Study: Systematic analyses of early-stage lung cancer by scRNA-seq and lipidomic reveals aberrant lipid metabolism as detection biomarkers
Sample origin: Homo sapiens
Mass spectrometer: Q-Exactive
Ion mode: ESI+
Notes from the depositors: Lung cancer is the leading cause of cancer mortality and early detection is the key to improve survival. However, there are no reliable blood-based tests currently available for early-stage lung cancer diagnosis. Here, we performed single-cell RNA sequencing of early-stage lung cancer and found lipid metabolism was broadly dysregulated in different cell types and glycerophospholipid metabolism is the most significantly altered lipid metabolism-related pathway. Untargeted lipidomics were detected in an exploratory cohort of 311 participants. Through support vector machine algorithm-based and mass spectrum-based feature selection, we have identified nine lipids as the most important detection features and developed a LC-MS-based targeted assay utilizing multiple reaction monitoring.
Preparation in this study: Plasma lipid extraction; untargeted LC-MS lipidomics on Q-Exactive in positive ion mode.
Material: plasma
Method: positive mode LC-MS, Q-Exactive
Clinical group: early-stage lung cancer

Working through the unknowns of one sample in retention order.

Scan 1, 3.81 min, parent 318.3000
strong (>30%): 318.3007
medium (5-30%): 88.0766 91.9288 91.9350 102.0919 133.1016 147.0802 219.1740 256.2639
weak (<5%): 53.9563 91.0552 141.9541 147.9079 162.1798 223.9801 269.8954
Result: Ion formula probably C18H40NO3+. Estimated probability 0.76.
Peaks: 318.3007 precursor | 256.2639 C16H34NO+ loss of C2H6O2 | 133.1016 C10H13+ loss of C8H27NO3 | 102.0919 C5H12NO+ | 91.0552 C7H7+ | 88.0766 C4H10NO+

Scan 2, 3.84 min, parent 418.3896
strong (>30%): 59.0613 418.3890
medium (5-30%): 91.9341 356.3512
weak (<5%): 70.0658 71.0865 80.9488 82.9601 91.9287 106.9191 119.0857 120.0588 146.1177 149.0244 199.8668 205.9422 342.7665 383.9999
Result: Ion formula probably C24H52NO4+. Much of the strong signal is not assigned to this ion.

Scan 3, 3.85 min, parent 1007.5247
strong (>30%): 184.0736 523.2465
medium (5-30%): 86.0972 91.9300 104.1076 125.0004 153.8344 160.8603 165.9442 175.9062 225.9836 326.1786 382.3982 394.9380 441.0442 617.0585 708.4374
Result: By mass alone: 104.1076 C5H14NO+, 86.0972 C5H12N+. No formula scored well. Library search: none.

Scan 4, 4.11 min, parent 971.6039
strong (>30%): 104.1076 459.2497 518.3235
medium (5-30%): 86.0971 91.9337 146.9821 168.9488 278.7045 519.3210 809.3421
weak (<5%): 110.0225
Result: By mass alone: 104.1076 C5H14NO+, 86.0971 C5H12N+. Possible markers: 104.1076 (choline). No formula scored well. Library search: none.

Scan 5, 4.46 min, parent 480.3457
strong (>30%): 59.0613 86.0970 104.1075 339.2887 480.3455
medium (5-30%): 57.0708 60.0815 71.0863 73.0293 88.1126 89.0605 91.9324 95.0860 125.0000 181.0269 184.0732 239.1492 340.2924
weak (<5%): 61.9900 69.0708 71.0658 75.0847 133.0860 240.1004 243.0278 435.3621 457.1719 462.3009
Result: Ion formula C24H51NO6P+; adduct and structure open. Class: Glycerophospholipids. Estimated probability 0.99.
Peaks: 480.3455 precursor | 339.2887 C21H39O3+ loss of C3H12NO3P | 240.1004 C8H19NO5P+ | 181.0269 C5H10O5P+ | 125.0000 C2H6O4P+ | 104.1075 C5H14NO+ | 95.0860 C7H11+ | 88.1126 C5H14N+ | 86.0970 C5H12N+ | 73.0293 C3H5O2+ | 71.0863 C5H11+ | 60.0815 C3H10N+ | 57.0708 C4H9+

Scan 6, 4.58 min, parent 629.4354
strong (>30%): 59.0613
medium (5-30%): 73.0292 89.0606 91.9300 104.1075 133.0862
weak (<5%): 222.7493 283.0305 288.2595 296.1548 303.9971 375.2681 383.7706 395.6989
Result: By mass alone: 104.1075 C5H14NO+, 89.0606 C4H9O2+, 73.0292 C3H5O2+, 59.0613 C2H7N2+. Possible markers: 104.1075 (choline). No formula scored well. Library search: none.

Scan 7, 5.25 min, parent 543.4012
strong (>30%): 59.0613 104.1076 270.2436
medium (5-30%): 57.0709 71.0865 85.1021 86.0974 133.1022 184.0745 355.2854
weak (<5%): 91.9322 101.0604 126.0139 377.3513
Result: By mass alone: 133.1022 C10H13+, 104.1076 C5H14NO+, 86.0974 C5H12N+, 85.1021 C6H13+, 71.0865 C5H11+, 59.0613 C2H7N2+, 57.0709 C4H9+. Possible markers: 104.1076 (choline). Ranked ion formulas (unconfirmed): C29H55N2O7+ (93% of fragment height). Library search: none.

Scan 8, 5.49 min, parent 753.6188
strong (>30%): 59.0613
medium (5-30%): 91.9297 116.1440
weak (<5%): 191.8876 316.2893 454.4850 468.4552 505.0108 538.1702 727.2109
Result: By mass alone: 116.1440 C7H18N+, 59.0613 C2H7N2+. No formula scored well. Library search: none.

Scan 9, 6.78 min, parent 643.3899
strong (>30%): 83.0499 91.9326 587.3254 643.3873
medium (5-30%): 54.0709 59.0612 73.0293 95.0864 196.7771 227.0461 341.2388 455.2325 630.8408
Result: By mass alone: 95.0864 C7H11+, 73.0293 C3H5O2+, 59.0612 C2H7N2+. No formula scored well. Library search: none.

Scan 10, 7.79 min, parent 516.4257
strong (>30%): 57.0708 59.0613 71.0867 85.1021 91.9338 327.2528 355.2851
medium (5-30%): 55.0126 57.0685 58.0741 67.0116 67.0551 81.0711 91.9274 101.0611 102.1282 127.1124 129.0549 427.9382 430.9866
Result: Ion formula C29H58NO6+; adduct and structure open. Class: Glycerolipids. Estimated probability 0.99.
Peaks: 355.2851 C21H39O4+ loss of C8H19NO2 | 327.2528 C19H35O4+ loss of C10H23NO2 | 129.0549 C6H9O3+ | 127.1124 C8H15O+ | 101.0611 C5H9O2+ | 85.1021 C6H13+ | 81.0711 C6H9+ | 71.0867 C5H11+ | 67.0551 C5H7+ | 57.0708 C4H9+

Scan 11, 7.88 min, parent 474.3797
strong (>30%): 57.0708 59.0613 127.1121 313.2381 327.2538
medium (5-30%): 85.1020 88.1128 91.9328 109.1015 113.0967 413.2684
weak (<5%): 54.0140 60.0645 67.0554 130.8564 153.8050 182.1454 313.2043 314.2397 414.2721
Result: Ion formula C26H52NO6+; adduct and structure open. Class: Glycerolipids. Estimated probability 1.00.
Peaks: 327.2538 C19H35O4+ loss of C7H17NO2 | 313.2381 C18H33O4+ loss of C8H19NO2 | 127.1121 C8H15O+ | 113.0967 C7H13O+ | 109.1015 C8H13+ | 85.1020 C6H13+ | 57.0708 C4H9+

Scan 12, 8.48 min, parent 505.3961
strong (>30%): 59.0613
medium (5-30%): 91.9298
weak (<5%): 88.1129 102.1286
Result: By mass alone: 59.0613 C2H7N2+. Ranked ion formulas (unconfirmed): C30H53N2O4+ (76% of fragment height). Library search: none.

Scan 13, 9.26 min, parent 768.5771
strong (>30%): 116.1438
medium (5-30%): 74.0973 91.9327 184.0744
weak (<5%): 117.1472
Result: By mass alone: 116.1438 C7H18N+, 74.0973 C4H12N+. No formula scored well. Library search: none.

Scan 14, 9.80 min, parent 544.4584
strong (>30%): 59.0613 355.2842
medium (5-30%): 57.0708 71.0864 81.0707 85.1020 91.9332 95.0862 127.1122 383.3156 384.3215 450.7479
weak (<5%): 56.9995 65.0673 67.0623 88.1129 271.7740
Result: Ion formula C31H62NO6+; adduct and structure open. Much of the strong signal is not assigned to this ion.

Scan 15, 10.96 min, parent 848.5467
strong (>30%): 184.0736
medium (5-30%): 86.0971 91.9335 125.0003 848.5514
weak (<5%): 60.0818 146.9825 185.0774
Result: Ion formula probably C45H80NNaO10P+. Another ion of the same compound would help confirm this. Estimated probability 0.56.
Peaks: 848.5514 precursor | 86.0971 C5H12N+

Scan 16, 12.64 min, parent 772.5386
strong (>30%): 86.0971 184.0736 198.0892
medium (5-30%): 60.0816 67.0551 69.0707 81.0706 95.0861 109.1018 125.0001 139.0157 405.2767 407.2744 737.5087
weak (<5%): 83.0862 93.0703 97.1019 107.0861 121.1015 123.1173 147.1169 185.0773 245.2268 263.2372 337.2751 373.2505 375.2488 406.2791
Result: By mass alone: 109.1018 C8H13+, 95.0861 C7H11+, 86.0971 C5H12N+, 81.0706 C6H9+, 69.0707 C5H9+, 67.0551 C5H7+, 60.0816 C3H10N+. No formula scored well. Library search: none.
